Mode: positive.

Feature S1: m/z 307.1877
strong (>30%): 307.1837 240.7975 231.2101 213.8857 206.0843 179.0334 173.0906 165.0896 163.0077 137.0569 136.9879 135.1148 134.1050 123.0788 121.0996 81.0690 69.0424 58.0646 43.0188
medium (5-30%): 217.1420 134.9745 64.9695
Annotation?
By mass alone: 58.0646 C3H8N+, 43.0188 C2H3O+. RT = 557 s

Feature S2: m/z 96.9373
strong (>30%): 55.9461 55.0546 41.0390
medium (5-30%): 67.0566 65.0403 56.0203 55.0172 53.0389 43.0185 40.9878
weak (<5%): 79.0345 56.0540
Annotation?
Unknown. RT = 556 s

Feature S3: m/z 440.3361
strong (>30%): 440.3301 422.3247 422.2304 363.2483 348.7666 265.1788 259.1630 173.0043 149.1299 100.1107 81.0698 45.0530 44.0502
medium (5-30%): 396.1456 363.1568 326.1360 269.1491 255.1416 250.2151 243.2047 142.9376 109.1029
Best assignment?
Losses from the precursor: H2O to 422.3247. By mass alone: 81.0698 C6H9+, 44.0502 C2H6N+. RT = 564 s

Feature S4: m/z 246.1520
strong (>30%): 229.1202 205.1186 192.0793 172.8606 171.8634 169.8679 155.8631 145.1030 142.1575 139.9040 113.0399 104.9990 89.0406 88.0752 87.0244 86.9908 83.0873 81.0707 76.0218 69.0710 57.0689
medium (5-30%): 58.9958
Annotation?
By mass alone: 88.0752 C4H10NO+, 81.0707 C6H9+, 69.0710 C5H9+, 57.0689 C4H9+. RT = 553 s

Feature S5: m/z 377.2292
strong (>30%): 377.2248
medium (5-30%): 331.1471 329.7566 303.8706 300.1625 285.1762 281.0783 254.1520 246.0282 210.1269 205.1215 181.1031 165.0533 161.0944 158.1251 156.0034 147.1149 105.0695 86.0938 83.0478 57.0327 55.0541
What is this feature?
By mass alone: 105.0695 C8H9+, 57.0327 C3H5O+, 55.0541 C4H7+. RT = 563 s

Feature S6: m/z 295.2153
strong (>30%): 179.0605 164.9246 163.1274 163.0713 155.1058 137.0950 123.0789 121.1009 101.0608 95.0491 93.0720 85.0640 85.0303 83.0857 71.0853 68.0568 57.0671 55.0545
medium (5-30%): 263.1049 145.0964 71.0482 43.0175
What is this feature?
By mass alone: 121.1009 C9H13+, 83.0857 C6H11+, 71.0853 C5H11+, 55.0545 C4H7+, 43.0175 C2H3O+. RT = 567 s

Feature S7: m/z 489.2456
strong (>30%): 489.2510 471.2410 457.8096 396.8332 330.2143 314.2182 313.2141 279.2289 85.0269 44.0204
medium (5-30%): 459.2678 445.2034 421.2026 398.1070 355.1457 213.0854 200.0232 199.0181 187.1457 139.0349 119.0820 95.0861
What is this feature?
Losses from the precursor: C6H8O6 to 313.2141. By mass alone: 95.0861 C7H11+. RT = 562 s

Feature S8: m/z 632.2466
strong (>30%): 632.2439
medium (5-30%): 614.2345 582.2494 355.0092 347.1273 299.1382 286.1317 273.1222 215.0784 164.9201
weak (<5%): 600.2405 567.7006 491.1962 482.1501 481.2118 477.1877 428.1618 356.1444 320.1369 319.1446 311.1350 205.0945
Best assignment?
Losses from the precursor: H2O to 614.2345. RT = 562 s

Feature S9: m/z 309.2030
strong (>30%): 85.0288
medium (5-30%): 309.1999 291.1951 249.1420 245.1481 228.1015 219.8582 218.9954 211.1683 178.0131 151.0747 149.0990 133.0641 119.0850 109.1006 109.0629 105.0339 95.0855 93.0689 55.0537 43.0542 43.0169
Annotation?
By mass alone: 109.1006 C8H13+, 95.0855 C7H11+, 85.0288 C4H5O2+, 55.0537 C4H7+, 43.0542 C3H7+, 43.0169 C2H3O+. RT = 557 s

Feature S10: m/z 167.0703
strong (>30%): 121.0269 95.0496 [C6H7O+ loss of C3H4O2] 93.0677 55.0179 [C3H3O+]
medium (5-30%): 144.0187 138.0684 [C8H10O2+•] 125.0614 107.0836 105.0066 91.0535 [C7H7+ loss of C2H4O3] 84.9592 77.0372 71.0484 [C4H7O+ loss of C5H4O2] 55.9348 55.0541 [C4H7+] 43.0179 [C2H3O+] 41.0386 [C3H5+]
weak (<5%): 127.0555 95.0875 93.0946 69.0686 [C5H9+ loss of C4H2O3] 67.0546
Best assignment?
C9H11O3+; most likely C9H10O3 as [M+H]+. No structure assigned. RT = 566 s

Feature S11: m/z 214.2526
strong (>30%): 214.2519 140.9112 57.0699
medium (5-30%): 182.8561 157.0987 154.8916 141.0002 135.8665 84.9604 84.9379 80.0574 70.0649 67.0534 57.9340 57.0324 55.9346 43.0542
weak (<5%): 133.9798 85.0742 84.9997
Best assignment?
Tentative composition C14H32N+. RT = 551 s

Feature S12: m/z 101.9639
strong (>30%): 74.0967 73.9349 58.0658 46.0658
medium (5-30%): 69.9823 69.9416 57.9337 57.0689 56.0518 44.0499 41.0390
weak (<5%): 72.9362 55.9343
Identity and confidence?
No annotation. RT = 555 s

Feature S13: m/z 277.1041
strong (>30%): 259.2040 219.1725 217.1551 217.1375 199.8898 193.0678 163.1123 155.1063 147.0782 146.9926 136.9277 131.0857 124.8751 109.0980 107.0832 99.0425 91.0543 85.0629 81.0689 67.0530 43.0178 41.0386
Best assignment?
By mass alone: 163.1123 C11H15O+, 131.0857 C10H11+, 91.0543 C7H7+, 43.0178 C2H3O+, 41.0386 C3H5+. RT = 568 s

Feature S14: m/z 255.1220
strong (>30%): 209.1184 [C12H17O3+ loss of CH2O2] 111.0456 98.9833 57.0699 [C4H9+]
medium (5-30%): 237.1081 209.2117 181.1198 175.1434 153.0532 149.1311 [C11H17+] 147.1151 139.0744 [C8H11O2+] 133.1007 [C10H13+] 125.0226 [C6H5O3+] 121.0980 105.0691 [C8H9+] 103.9551 97.0643 [C6H9O+] 83.0474 81.0692 [C6H9+] 71.0848 [C5H11+] 43.0177 [C2H3O+]
What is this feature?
Tentative composition C13H19O5+. RT = 558 s.
Possible structures for C13H18O5 [M+H]+ (probability): 3-(4-hexyl-2,5-dioxofuran-3-yl)propanoic acid, CCCCCCC1=C(CCC(=O)O)C(=O)OC1=O (6%) | CC(C)(C)C(=O)OC1C2CCC3C(=O)OC1C3O2 (4%) | something else (90%)

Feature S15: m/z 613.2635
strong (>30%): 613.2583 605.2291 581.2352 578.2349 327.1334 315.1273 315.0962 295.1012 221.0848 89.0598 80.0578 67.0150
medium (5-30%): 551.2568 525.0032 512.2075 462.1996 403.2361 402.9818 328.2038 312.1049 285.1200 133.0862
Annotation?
Losses from the precursor: CH4O to 581.2352. By mass alone: 89.0598 C4H9O2+. RT = 566 s

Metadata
Organism: Homo sapiens
Acquired on: 6545 Q-TOF LC/MS
Method: reversed-phase LC
Dose: 5 uL injection
Dataset: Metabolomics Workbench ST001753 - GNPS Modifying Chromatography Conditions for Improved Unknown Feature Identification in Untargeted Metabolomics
